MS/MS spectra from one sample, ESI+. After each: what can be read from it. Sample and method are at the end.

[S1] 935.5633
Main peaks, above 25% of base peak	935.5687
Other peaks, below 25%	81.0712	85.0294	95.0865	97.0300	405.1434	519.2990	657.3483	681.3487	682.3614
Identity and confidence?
Small ions: 85.0294 C4H5O2+. Elutes at 6.2 min.

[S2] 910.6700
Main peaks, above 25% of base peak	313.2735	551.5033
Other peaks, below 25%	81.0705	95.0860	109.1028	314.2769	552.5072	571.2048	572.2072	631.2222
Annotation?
Small ions: 95.0860 C7H11+, 81.0705 C6H9+. Elutes at 7.4 min.

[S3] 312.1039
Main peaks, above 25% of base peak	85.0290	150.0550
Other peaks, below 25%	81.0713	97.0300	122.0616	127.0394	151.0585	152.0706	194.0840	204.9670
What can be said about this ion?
Small ions: 127.0394 C6H7O3+, 85.0290 C4H5O2+. Tentative formulas, best first: C18H15FNO3+, score 0.17. Elutes at 0.6 min.

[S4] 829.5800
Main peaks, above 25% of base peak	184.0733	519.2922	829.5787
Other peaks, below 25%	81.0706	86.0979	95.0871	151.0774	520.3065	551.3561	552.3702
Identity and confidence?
Small ions: 81.0706 C6H9+. Elutes at 7.4 min.

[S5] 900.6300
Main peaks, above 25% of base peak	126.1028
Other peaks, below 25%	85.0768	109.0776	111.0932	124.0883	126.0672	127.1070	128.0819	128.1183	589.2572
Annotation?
Small ions: 128.1183 C6H14N3+, 128.0819 C5H10N3O+, 126.1028 C6H12N3+, 85.0768 C4H9N2+. Elutes at 6.3 min.

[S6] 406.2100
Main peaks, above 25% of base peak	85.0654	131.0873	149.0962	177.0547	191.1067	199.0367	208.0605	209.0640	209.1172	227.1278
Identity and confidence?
Small ions: 85.0654 C5H9O+. Elutes at 2.0 min.

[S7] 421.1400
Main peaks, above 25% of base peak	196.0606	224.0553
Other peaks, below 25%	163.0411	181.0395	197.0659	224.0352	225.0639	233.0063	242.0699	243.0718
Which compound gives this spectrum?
No annotation. Elutes at 0.8 min.

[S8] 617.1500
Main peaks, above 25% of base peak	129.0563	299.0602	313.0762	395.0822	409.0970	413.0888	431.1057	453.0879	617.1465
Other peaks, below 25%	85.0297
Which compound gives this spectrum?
Tentatively 2''-O-rhamnosylisoorietin, CC1OC(OC2C(c3c(O)cc4oc(-c5ccc(O)c(O)c5)cc(=O)c4c3O)OC(CO)C(O)C2O)C(O)C(O)C1O or a related isomer (C27H30O15, [M+Na]+). Another ion of the same compound would help confirm this. Confidence 0.60. Elutes at 3.5 min.
Peaks:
- 413.0888 C21H17O9+
- 431.1057 C14H23O15+ (loss of C13H7Na)
- 617.1465 precursor

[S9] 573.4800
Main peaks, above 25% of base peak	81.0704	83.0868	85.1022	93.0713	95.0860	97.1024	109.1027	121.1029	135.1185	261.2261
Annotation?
Small ions: 95.0860 C7H11+, 81.0704 C6H9+. Elutes at 6.8 min.

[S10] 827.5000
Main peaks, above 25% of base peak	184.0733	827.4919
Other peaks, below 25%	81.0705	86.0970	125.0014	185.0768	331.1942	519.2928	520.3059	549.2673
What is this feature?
Small ions: 86.0970 C5H12N+, 81.0705 C6H9+. Elutes at 5.8 min.

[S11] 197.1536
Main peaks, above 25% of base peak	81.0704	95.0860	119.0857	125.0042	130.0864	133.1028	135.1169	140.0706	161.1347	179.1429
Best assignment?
Composition C12H21O2+; not identified further. Elutes at 3.8 min.

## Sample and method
Sample origin: Zea mays
MS platform: Q-Exactive
Method: Q-Exactive LC-MS/MS
Health: infected
Project: 3D-Maize I
Repository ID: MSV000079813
